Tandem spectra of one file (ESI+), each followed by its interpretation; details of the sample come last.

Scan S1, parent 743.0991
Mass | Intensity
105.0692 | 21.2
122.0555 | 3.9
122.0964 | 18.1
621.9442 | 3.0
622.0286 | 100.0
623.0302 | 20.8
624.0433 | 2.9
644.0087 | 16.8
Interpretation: Fragments with one fitting formula: 122.0964 C8H12N+, 105.0692 C8H9+. No formula scored well. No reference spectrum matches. RT = 0.7 min

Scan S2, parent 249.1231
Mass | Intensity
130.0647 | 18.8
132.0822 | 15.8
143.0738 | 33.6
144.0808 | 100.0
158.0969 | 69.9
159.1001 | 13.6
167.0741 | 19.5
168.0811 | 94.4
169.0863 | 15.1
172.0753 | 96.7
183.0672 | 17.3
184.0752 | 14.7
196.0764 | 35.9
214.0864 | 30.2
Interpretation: Ion C13H17N2O3+, likely [M+H]+ of C13H16N2O3; structure open. (p = 0.81). RT = 1.1 min.
Annotated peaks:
  130.0647 = C9H8N+
  143.0738 = C10H9N+•
  144.0808 = C10H10N+
  158.0969 = C11H12N+ (loss of C2H5NO3)
  168.0811 = C12H10N+ (loss of CH7NO3)
  172.0753 = C11H10NO+ (loss of C2H7NO2)
  183.0672 = C12H9NO+•
  184.0752 = C12H10NO+ (loss of CH7NO2)
  196.0764 = C13H10NO+ (loss of 2 H2O + NH3)
  214.0864 = C13H12NO2+ (loss of H2O + NH3)
Structure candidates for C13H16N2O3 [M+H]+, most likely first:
  2-amino-3-[2-(2-hydroxyethyl)-1H-indol-3-yl]propanoic acid, NC(Cc1c(CCO)[nH]c2ccccc12)C(=O)O, p=0.26
  NC(CC12COCC1Nc1ccccc12)C(=O)O, p=0.06
  NC(CC12CCOC1Nc1ccccc12)C(=O)O, p=0.04
  NC(CC12OCCC1Nc1ccccc12)C(=O)O, p=0.04
  something else, p=0.60

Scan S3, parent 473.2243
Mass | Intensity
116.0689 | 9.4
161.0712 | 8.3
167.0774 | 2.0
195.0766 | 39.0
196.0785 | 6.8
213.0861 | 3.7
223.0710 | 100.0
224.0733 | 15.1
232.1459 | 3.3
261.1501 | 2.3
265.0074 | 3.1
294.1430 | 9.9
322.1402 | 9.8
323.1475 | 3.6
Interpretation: Best ion formula, uncertain: C20H33N4O9+. This ion alone may not settle the call. (p = 0.52). RT = 0.9 min.
Annotated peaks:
  161.0712 = C9H9N2O+
  195.0766 = C9H11N2O3+
  223.0710 = C10H11N2O4+
  322.1402 = C15H20N3O5+

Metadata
Species: Acinonyx jubatus
Instrument: maXis
Run details: health: unhealthy (liver necrosis syndrome or other condition); material: feces
Dataset: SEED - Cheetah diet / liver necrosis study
Tags: cheetah, liver, diet, food, fecal
